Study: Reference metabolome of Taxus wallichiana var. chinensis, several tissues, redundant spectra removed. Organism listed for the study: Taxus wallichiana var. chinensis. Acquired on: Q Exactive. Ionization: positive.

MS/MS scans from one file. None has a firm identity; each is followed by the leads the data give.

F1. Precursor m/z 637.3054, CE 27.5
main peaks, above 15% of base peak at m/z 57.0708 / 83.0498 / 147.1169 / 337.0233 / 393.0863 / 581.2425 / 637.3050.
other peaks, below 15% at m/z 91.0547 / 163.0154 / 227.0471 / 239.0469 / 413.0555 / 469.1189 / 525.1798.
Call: Best ion formula, uncertain: C33H51O8P2+.
Possible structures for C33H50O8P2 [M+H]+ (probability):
  CC(C)(C)c1ccc(OP2(=O)OCC3(CO2)COP(=O)(Oc2ccc(C(C)(C)C)cc2C(C)(C)C)OC3)c(C(C)(C)C)c1 (0.49)
  none of these (0.51)
Peaks:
  637.3050: C33H51O8P2+ precursor
  581.2425: C29H43O8P2+ (C4H8 lost)
  525.1798: C25H35O8P2+
  469.1189: C21H27O8P2+
  413.0555: C17H19O8P2+
  393.0863: C15H23O8P2+
  337.0233: C11H15O8P2+
  239.0469: C11H12O4P+
  227.0471: C10H12O4P+
  163.0154: C5H8O4P+
  147.1169: C11H15+
  91.0547: C7H7+
  83.0498: C5H7O+
  57.0708: C4H9+

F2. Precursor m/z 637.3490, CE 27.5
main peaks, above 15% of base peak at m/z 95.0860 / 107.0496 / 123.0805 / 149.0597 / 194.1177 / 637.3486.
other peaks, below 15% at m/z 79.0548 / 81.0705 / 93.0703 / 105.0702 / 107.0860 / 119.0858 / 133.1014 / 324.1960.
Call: Low-mass fragments fit 133.1014 C10H13+, 123.0805 C8H11O+, 119.0858 C9H11+, 107.0860 C8H11+, 107.0496 C7H7O+, 105.0702 C8H9+, 95.0860 C7H11+, 93.0703 C7H9+. Formula: undetermined. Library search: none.

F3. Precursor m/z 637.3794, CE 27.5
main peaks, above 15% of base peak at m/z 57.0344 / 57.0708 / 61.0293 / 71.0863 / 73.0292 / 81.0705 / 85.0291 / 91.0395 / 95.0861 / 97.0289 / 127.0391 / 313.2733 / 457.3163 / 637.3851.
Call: Best ion formula, uncertain: C31H57O13+.
Peaks:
  637.3851: C31H57O13+ precursor
  457.3163: C25H45O7+
  313.2733: C19H37O3+
  127.0391: C6H7O3+
  97.0289: C5H5O2+
  95.0861: C7H11+
  91.0395: C3H7O3+
  85.0291: C4H5O2+
  81.0705: C6H9+
  73.0292: C3H5O2+
  71.0863: C5H11+
  61.0293: C2H5O2+
  57.0708: C4H9+
  57.0344: C3H5O+
